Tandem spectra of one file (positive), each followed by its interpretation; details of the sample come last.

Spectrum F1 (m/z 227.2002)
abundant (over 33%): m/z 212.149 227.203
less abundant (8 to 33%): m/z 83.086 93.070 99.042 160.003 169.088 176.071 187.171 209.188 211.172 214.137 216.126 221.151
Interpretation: Ion formula probably C14H27O2+. Much of the strong signal is not assigned to this ion. tR 444 s.

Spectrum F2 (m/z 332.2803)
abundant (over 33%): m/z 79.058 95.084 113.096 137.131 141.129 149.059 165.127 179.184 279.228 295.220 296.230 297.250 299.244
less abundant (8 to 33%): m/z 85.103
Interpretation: Ion formula probably C18H38NO4+. Much of the strong signal is not assigned to this ion. tR 402 s.

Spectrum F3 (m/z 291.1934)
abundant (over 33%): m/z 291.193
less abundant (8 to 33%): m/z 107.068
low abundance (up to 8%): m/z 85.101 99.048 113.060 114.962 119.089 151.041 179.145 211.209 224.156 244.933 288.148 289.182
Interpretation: The ion is C16H28NaO3+. Another ion of the same compound would help confirm this. tR 428 s.

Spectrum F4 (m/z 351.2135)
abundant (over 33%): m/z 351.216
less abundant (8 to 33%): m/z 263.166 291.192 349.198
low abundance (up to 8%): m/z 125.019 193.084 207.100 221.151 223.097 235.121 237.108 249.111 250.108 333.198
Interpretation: Losses from the precursor: C2H4O2 to 291.192. tR 413 s.

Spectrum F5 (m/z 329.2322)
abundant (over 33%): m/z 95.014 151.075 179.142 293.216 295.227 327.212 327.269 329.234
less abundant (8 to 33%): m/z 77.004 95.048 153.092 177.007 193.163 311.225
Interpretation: Ion formula probably C18H33O5+. tR 440 s.

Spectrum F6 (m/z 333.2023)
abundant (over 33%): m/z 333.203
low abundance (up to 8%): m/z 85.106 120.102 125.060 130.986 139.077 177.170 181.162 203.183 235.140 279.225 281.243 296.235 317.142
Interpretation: Ion formula probably C18H30NaO4+. Another ion of the same compound would help confirm this. tR 421 s.

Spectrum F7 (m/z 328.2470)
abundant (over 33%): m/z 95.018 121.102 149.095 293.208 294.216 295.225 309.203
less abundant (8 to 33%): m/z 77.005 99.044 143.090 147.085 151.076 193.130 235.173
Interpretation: Ion formula probably C18H34NO4+. A better scan would help confirm this. Much of the strong signal is not assigned to this ion. tR 435 s.

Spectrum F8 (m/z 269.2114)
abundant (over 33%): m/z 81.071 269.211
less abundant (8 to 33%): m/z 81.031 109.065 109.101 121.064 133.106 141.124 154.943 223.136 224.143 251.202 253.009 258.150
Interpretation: Losses from the precursor: H2O to 251.202. Fragments with one fitting formula: 109.101 C8H13+, 81.071 C6H9+. tR 378 s.

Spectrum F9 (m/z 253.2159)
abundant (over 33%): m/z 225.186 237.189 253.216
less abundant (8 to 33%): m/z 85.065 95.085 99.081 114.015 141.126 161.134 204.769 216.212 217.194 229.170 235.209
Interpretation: Ion formula probably C16H29O2+. tR 402 s.

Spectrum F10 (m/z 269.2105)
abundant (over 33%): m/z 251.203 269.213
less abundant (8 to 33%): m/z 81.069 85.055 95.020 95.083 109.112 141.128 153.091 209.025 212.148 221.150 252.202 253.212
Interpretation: Ion formula probably C16H29O3+. tR 424 s.

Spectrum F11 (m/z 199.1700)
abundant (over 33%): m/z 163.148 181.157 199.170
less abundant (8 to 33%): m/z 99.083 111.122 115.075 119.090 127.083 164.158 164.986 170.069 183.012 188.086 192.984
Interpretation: [M+H]+ of C12H22O2; a weak lead is gamma-Dodecalactone, CCCCCCCCC1CCC(=O)O1 or something close to it. tR 385 s.

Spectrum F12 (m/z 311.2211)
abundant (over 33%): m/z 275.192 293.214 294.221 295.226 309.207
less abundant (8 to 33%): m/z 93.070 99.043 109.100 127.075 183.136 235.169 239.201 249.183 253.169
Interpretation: Formula candidates: C18H31O4+ 0.93. Assuming C18H31O4+: fragment formulas: 293.214 C18H29O3+, 239.201 C15H27O2+, 235.169 C15H23O2+, 127.075 C7H11O2+, 99.043 C5H7O2+, 93.070 C7H9+. tR 433 s.

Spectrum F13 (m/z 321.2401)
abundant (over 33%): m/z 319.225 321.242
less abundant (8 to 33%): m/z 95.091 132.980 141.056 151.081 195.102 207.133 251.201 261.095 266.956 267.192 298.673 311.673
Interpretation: Ion formula probably C18H34NaO3+. Another ion of the same compound would help confirm this. tR 383 s.

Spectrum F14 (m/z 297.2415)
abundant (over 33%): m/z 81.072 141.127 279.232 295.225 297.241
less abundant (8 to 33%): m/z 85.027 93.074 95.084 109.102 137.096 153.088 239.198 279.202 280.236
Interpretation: Ion formula probably C18H33O3+. tR 414 s.

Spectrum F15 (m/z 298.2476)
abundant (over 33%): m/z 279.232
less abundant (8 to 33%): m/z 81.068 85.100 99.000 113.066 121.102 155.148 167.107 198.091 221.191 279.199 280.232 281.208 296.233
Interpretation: Fragments with one fitting formula: 121.102 C9H13+. tR 404 s.

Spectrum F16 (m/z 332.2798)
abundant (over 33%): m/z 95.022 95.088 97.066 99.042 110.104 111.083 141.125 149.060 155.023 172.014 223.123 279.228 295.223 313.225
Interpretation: Fragments with one fitting formula: 97.066 C6H9O+. tR 445 s.

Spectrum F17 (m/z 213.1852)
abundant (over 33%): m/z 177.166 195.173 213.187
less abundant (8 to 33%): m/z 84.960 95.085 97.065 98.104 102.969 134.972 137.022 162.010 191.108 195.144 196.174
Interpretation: Likely formula C13H24O2 ([M+H]+, ion C13H25O2+). tR 457 s.

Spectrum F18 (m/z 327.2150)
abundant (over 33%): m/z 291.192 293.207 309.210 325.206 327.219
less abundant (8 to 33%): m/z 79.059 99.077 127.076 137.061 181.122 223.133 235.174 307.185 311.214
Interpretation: Losses from the precursor: 2 H2O to 291.192. tR 386 s.

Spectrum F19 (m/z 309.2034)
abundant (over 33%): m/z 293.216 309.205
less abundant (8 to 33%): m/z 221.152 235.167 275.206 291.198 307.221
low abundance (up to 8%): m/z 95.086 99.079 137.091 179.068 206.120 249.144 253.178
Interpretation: Fragments with one fitting formula: 95.086 C7H11+. tR 431 s.

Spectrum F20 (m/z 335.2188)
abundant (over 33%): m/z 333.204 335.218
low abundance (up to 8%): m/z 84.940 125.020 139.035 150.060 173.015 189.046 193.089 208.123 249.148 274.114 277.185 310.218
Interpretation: Ion formula probably C18H32NaO4+. tR 383 s.

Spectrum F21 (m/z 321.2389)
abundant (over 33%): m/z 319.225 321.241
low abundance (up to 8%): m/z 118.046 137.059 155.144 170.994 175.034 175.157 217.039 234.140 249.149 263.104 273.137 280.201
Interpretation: Fragments with one fitting formula: 155.144 C10H19O+. Formula candidates: C15H33N2O5+ 0.15. tR 414 s.

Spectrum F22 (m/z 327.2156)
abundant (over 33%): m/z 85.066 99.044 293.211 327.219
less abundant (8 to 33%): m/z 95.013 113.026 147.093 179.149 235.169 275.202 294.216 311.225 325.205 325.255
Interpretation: Fragments with one fitting formula: 95.013 C5H3O2+, 85.066 C5H9O+. tR 415 s.

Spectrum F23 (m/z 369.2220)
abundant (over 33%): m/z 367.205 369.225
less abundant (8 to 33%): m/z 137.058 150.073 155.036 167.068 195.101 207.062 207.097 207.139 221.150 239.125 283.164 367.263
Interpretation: Unassigned. tR 381 s.

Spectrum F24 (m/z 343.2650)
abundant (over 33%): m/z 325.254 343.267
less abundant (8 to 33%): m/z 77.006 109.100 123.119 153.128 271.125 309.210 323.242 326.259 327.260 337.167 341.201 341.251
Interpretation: Losses from the precursor: H2O to 325.254. tR 404 s.

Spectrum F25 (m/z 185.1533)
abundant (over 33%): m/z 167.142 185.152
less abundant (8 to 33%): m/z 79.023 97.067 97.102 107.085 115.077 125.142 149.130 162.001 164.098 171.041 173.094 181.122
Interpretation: Likely formula C11H20O2 ([M+H]+, ion C11H21O2+). tR 372 s.

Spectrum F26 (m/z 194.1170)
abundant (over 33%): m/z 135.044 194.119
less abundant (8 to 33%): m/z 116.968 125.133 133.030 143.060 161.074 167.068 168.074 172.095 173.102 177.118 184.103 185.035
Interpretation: Ion formula probably C11H16NO2+. Much of the strong signal is not assigned to this ion. tR 434 s.

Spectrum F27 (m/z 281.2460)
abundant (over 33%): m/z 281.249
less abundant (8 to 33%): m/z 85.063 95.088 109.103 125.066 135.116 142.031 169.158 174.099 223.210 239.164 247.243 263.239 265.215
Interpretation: Ion formula probably C18H33O2+. A better scan would help confirm this. tR 408 s.

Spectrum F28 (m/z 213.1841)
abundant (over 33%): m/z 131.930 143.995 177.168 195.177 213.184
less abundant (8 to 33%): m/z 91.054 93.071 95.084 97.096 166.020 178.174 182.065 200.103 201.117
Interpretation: Ion formula probably C13H25O2+. A better scan would help confirm this. Much of the strong signal is not assigned to this ion. tR 408 s.

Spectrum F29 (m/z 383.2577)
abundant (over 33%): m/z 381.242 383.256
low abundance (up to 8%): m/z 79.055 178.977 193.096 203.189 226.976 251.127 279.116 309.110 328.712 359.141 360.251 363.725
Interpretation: Ion formula probably C23H36NaO3+. Another ion of the same compound would help confirm this. tR 420 s.

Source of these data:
Acquired on: maXis
Run type: blank
Dataset: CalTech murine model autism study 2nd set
